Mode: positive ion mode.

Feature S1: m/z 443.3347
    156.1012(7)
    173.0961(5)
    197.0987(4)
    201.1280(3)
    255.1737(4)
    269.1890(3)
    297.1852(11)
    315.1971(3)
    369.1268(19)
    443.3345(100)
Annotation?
Fragments with one fitting formula: 156.1012 C8H14NO2+. RT 3.6 min.

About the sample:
Mass spectrometer: maXis
Run details: run type: standard; method: LC-MS/MS, maXis Q-ToF, positive mode; material: synthetic acyl ester mixture with fatty acid C20:4
Data set: Synthetic mixtures of acyl esters
Keywords: acyl esters, lipid
